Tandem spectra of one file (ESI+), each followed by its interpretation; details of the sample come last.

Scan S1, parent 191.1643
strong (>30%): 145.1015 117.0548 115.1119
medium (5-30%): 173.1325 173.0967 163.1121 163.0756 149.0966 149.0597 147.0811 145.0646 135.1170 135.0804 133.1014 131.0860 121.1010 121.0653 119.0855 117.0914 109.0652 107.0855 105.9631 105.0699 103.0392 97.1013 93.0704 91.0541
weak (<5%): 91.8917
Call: Ion formula probably C10H23O3+. It comes off at 6.8 min.

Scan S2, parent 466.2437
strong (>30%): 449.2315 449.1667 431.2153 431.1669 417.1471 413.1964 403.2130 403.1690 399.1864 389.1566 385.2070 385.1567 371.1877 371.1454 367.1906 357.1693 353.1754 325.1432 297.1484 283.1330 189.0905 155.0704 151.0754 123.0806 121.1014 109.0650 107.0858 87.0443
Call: Likely formula C24H32O8 ([M+NH4]+, ion C24H36NO8+). It comes off at 7.1 min.
Annotated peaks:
- 87.0443 = C4H7O2+
- 107.0858 = C8H11+
- 109.0650 = C7H9O+
- 121.1014 = C9H13+
- 123.0806 = C8H11O+
- 151.0754 = C9H11O2+
- 155.0704 = C8H11O3+
- 189.0905 = C12H13O2+
- 353.1754 = C22H25O4+ (loss of C2H11NO4)
- 357.1693 = C21H25O5+ (loss of C3H11NO3)
- 367.1906 = C23H27O4+ (loss of CH9NO4)
- 403.2130 = C23H31O6+ (loss of CH5NO2)
- 413.1964 = C24H29O6+ (loss of 2 H2O + NH3)

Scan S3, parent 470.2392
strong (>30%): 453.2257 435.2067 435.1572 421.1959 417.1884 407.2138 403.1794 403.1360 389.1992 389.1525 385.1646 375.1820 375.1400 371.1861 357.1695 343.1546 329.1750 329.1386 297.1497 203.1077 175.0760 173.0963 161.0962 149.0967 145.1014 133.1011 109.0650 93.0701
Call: Likely formula C23H32O9 ([M+NH4]+, ion C23H36NO9+). It comes off at 7.1 min.

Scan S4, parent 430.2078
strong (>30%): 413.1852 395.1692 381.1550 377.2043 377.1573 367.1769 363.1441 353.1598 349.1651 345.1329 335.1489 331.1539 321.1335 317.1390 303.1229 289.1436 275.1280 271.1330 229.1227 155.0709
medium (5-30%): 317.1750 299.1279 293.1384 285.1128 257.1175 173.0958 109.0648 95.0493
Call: Ion formula C20H32NO9+; adduct and structure open. It comes off at 6.7 min.
Annotated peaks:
- 95.0493 = C6H7O+
- 109.0648 = C7H9O+
- 155.0709 = C8H11O3+
- 173.0958 = C12H13O+
- 229.1227 = C15H17O2+
- 271.1330 = C17H19O3+ (loss of C3H13NO6)
- 285.1128 = C17H17O4+ (loss of C3H15NO5)
- 289.1436 = C17H21O4+ (loss of C3H11NO5)
- 293.1384 = C16H21O5+ (loss of C4H11NO4)
- 299.1279 = C18H19O4+ (loss of C2H13NO5)
- 303.1229 = C17H19O5+ (loss of C3H13NO4)
- 317.1390 = C18H21O5+ (loss of C2H11NO4)
- 317.1750 = C19H25O4+ (loss of CH7NO5)
- 321.1335 = C17H21O6+ (loss of C3H11NO3)
- 331.1539 = C19H23O5+ (loss of CH9NO4)
- 335.1489 = C18H23O6+ (loss of C2H9NO3)
- 345.1329 = C19H21O6+ (loss of CH11NO3)
- 349.1651 = C19H25O6+ (loss of CH7NO3)
- 353.1598 = C18H25O7+ (loss of C2H7NO2)
- 363.1441 = C19H23O7+ (loss of CH9NO2)
- 381.1550 = C19H25O8+ (loss of CH7NO)

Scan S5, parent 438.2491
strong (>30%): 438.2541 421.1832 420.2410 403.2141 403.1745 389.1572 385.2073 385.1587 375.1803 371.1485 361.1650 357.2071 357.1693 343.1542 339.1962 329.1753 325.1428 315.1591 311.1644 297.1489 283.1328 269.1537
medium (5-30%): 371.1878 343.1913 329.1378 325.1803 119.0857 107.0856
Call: By mass alone: 119.0857 C9H11+, 107.0856 C8H11+. Formula: undetermined. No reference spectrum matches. It comes off at 7.4 min.

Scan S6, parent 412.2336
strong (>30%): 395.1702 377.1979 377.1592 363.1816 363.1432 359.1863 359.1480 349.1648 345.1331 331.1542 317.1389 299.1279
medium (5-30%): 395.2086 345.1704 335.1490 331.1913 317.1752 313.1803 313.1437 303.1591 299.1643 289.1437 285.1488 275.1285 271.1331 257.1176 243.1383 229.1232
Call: Likely formula C21H30O7 ([M+NH4]+, ion C21H34NO7+). It comes off at 6.9 min.
Annotated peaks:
- 285.1488 = C18H21O3+ (loss of C3H13NO4)
- 299.1279 = C18H19O4+ (loss of C3H15NO3)
- 299.1643 = C19H23O3+ (loss of C2H11NO4)
- 303.1591 = C18H23O4+ (loss of C3H11NO3)
- 313.1437 = C19H21O4+ (loss of C2H13NO3)
- 313.1803 = C20H25O3+ (loss of CH9NO4)
- 317.1389 = C18H21O5+ (loss of C3H13NO2)
- 317.1752 = C19H25O4+ (loss of C2H9NO3)
- 331.1542 = C19H23O5+ (loss of C2H11NO2)
- 331.1913 = C20H27O4+ (loss of CH7NO3)
- 335.1490 = C18H23O6+ (loss of C3H11NO)
- 345.1704 = C20H25O5+ (loss of CH9NO2)
- 349.1648 = C19H25O6+ (loss of C2H9NO)
- 359.1863 = C21H27O5+ (loss of 2 H2O + NH3)
- 363.1816 = C20H27O6+ (loss of CH7NO)

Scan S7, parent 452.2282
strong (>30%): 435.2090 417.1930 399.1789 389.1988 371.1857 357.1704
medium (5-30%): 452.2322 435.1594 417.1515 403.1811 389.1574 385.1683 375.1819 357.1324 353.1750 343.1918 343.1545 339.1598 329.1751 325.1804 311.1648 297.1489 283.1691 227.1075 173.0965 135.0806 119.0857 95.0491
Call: Likely formula C23H30O8 ([M+NH4]+, ion C23H34NO8+). It comes off at 7.0 min.

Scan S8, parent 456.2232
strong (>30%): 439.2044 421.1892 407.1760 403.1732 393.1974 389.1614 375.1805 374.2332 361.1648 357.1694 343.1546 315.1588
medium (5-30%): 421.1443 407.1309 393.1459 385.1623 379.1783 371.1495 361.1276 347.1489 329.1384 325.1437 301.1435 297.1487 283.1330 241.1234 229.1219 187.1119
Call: Likely formula C22H30O9 ([M+NH4]+, ion C22H34NO9+). It comes off at 6.7 min.

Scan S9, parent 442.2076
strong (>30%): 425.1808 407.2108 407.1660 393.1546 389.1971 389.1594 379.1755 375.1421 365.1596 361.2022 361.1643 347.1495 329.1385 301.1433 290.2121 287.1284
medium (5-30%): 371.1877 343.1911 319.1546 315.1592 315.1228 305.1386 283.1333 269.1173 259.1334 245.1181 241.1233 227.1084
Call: Ion formula C21H32NO9+; adduct and structure open. It comes off at 6.7 min.
Annotated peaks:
- 241.1233 = C16H17O2+
- 245.1181 = C15H17O3+ (loss of C6H15NO6)
- 259.1334 = C16H19O3+ (loss of C5H13NO6)
- 283.1333 = C18H19O3+ (loss of C3H13NO6)
- 290.2121 = C18H28NO2+ (loss of C3H4O7)
- 301.1433 = C18H21O4+ (loss of C3H11NO5)
- 305.1386 = C17H21O5+ (loss of C4H11NO4)
- 315.1228 = C18H19O5+ (loss of C3H13NO4)
- 315.1592 = C19H23O4+ (loss of C2H9NO5)
- 319.1546 = C18H23O5+ (loss of C3H9NO4)
- 329.1385 = C19H21O5+ (loss of C2H11NO4)
- 347.1495 = C19H23O6+ (loss of C2H9NO3)
- 361.1643 = C20H25O6+ (loss of CH7NO3)
- 365.1596 = C19H25O7+ (loss of C2H7NO2)
- 379.1755 = C20H27O7+ (loss of CH5NO2)
- 389.1594 = C21H25O7+ (loss of 2 H2O + NH3)
- 393.1546 = C20H25O8+ (loss of CH7NO)
- 425.1808 = C21H29O9+ (loss of NH3)

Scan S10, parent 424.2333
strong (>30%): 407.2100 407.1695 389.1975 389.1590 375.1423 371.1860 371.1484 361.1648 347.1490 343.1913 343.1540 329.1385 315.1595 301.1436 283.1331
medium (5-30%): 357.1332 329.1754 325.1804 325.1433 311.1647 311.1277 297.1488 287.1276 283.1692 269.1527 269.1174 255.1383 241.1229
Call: Likely formula C22H30O7 ([M+NH4]+, ion C22H34NO7+). It comes off at 6.7 min.
Annotated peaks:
- 283.1692 = C19H23O2+ (loss of C3H11NO5)
- 297.1488 = C19H21O3+ (loss of C3H13NO4)
- 311.1277 = C19H19O4+ (loss of C3H15NO3)
- 311.1647 = C20H23O3+ (loss of C2H11NO4)
- 315.1595 = C19H23O4+ (loss of C3H11NO3)
- 325.1433 = C20H21O4+ (loss of C2H13NO3)
- 325.1804 = C21H25O3+ (loss of CH9NO4)
- 329.1385 = C19H21O5+ (loss of C3H13NO2)
- 329.1754 = C20H25O4+ (loss of C2H9NO3)
- 343.1540 = C20H23O5+ (loss of C2H11NO2)
- 343.1913 = C21H27O4+ (loss of CH7NO3)
- 347.1490 = C19H23O6+ (loss of C3H11NO)
- 361.1648 = C20H25O6+ (loss of C2H9NO)
- 371.1860 = C22H27O5+ (loss of 2 H2O + NH3)
- 389.1975 = C22H29O6+ (loss of H2O + NH3)

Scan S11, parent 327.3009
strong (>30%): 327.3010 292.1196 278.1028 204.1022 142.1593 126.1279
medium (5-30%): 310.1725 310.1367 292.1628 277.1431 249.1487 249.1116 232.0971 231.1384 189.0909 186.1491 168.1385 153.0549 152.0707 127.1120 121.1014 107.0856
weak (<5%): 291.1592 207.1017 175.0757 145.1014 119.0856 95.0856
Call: Ion formula probably C19H39N2O2+. This scan alone may not settle the call. It comes off at 7.2 min.

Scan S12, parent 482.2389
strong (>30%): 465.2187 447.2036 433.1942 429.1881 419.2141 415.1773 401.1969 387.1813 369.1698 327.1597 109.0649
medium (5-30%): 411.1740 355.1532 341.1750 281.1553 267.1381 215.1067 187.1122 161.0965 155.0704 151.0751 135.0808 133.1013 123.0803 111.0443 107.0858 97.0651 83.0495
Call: Likely formula C24H32O9 ([M+NH4]+, ion C24H36NO9+). It comes off at 7.1 min.
Annotated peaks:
- 83.0495 = C5H7O+
- 97.0651 = C6H9O+
- 107.0858 = C8H11+
- 109.0649 = C7H9O+
- 111.0443 = C6H7O2+
- 123.0803 = C8H11O+
- 133.1013 = C10H13+
- 135.0808 = C9H11O+
- 151.0751 = C9H11O2+
- 155.0704 = C8H11O3+
- 161.0965 = C11H13O+
- 187.1122 = C13H15O+
- 215.1067 = C14H15O2+
- 341.1750 = C21H25O4+ (loss of C3H11NO5)
- 369.1698 = C22H25O5+ (loss of C2H11NO4)
- 387.1813 = C22H27O6+ (loss of C2H9NO3)
- 401.1969 = C23H29O6+ (loss of CH7NO3)

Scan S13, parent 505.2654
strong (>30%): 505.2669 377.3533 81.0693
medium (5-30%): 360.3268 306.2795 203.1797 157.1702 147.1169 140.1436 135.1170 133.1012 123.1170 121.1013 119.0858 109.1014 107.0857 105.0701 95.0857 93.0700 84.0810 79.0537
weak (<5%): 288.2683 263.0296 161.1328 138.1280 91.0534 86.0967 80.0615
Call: By mass alone: 157.1702 C9H21N2+, 147.1169 C11H15+, 140.1436 C9H18N+, 135.1170 C10H15+, 133.1012 C10H13+, 123.1170 C9H15+, 121.1013 C9H13+, 119.0858 C9H11+, 109.1014 C8H13+, 107.0857 C8H11+, 105.0701 C8H9+, 95.0857 C7H11+, 93.0700 C7H9+, 84.0810 C5H10N+. Formula: undetermined. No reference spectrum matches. It comes off at 6.6 min.

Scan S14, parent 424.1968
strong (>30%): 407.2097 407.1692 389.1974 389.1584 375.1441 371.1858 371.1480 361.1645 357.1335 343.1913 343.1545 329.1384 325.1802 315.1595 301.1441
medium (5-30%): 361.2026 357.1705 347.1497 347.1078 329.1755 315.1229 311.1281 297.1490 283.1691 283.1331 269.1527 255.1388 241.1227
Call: Likely formula C21H26O8 ([M+NH4]+, ion C21H30NO8+). It comes off at 7.0 min.
Annotated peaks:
- 241.1227 = C16H17O2+ (loss of C5H13NO6)
- 255.1388 = C17H19O2+ (loss of C4H11NO6)
- 283.1331 = C18H19O3+ (loss of C3H11NO5)
- 283.1691 = C19H23O2+ (loss of C2H7NO6)
- 297.1490 = C19H21O3+ (loss of C2H9NO5)
- 301.1441 = C18H21O4+ (loss of C3H9NO4)
- 311.1281 = C19H19O4+ (loss of C2H11NO4)
- 315.1229 = C18H19O5+ (loss of C3H11NO3)
- 315.1595 = C19H23O4+ (loss of C2H7NO4)
- 329.1384 = C19H21O5+ (loss of C2H9NO3)
- 329.1755 = C20H25O4+ (loss of CH5NO4)
- 343.1545 = C20H23O5+ (loss of CH7NO3)
- 347.1497 = C19H23O6+ (loss of C2H7NO2)
- 357.1335 = C20H21O6+ (loss of CH9NO2)
- 361.1645 = C20H25O6+ (loss of CH5NO2)
- 375.1441 = C20H23O7+ (loss of CH7NO)

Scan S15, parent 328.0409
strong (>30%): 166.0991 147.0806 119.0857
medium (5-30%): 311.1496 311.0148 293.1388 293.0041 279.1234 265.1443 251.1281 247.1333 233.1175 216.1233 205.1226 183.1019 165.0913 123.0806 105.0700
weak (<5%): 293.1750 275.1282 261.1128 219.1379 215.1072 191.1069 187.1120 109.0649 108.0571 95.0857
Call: By mass alone: 123.0806 C8H11O+, 119.0857 C9H11+, 105.0700 C8H9+. Formula candidates: C14H15ClNO4S+ (score 0.39, explains 62%). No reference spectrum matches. It comes off at 6.8 min.

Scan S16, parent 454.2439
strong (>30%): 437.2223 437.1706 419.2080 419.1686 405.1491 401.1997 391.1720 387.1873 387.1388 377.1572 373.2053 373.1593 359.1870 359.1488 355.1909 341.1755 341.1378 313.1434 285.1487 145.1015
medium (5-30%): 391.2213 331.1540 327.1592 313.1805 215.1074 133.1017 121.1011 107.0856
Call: Ion formula C23H36NO8+; adduct and structure open. This scan alone may not settle the call. It comes off at 7.1 min.

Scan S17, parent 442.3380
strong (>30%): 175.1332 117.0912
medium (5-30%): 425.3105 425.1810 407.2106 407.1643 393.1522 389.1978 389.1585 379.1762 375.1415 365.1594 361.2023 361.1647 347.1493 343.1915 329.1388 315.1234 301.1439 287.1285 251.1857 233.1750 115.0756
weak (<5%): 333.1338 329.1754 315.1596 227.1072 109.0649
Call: [M+NH4]+ of C21H44O8; a weak lead is PPG (7), CC(O)COC(C)COC(C)COC(C)COC(C)COC(C)COC(C)CO or something close to it. This scan alone may not settle the call. It comes off at 6.9 min.
Annotated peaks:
- 109.0649 = C7H9O+
- 115.0756 = C6H11O2+
- 117.0912 = C6H13O2+
- 175.1332 = C9H19O3+
- 233.1750 = C12H25O4+
- 251.1857 = C12H27O5+ (loss of C9H21NO3)
- 425.3105 = C21H45O8+ (loss of NH3)
Candidates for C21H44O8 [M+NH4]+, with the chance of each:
- 23% PPG (7), CC(O)COC(C)COC(C)COC(C)COC(C)COC(C)COC(C)CO
- 5% OCCCOCCCOCCCOCCCOCCCOCCCOCCCO
- 72% none of these

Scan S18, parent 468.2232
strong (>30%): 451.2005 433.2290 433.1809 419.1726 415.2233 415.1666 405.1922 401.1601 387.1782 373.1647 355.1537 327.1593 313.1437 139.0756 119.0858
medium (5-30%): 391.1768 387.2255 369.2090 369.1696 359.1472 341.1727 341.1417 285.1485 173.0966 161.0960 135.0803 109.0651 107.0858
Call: Likely formula C23H30O9 ([M+NH4]+, ion C23H34NO9+). This scan alone may not settle the call. It comes off at 7.0 min.
Annotated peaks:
- 107.0858 = C8H11+
- 109.0651 = C7H9O+
- 119.0858 = C9H11+
- 135.0803 = C9H11O+
- 139.0756 = C8H11O2+
- 161.0960 = C11H13O+
- 173.0966 = C12H13O+
- 285.1485 = C18H21O3+ (loss of C5H13NO6)
- 327.1593 = C20H23O4+ (loss of C3H11NO5)
- 355.1537 = C21H23O5+ (loss of C2H11NO4)
- 369.1696 = C22H25O5+ (loss of CH9NO4)
- 373.1647 = C21H25O6+ (loss of C2H9NO3)
- 391.1768 = C21H27O7+ (loss of C2H7NO2)
- 401.1601 = C22H25O7+ (loss of CH9NO2)
- 405.1922 = C22H29O7+ (loss of CH5NO2)

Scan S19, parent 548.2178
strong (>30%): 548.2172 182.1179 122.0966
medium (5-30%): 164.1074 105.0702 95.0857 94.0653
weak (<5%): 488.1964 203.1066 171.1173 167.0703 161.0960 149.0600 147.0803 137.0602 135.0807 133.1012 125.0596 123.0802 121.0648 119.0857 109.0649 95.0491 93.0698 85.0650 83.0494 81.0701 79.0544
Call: Formula candidates: C24H40NO9P2+ (score 0.50, explains 100%); C20H38NO16+ (score 0.14, explains 96%). Assuming C24H40NO9P2+: fragment formulas: 488.1964 C22H36NO7P2+, 182.1179 C10H16NO2+, 164.1074 C10H14NO+, 122.0966 C8H12N+, 105.0702 C8H9+, 95.0857 C7H11+, 95.0491 C6H7O+, 94.0653 C6H8N+. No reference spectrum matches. It comes off at 7.4 min.

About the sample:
Source given for the study: Ocean Environmental Samples
Acquired on: Q Exactive
Study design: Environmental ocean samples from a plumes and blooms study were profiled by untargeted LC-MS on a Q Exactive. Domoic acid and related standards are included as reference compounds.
Sample: method: Q Exactive LC-MS
Study: 220420 PlumesBlooms EnvMetabOrbi
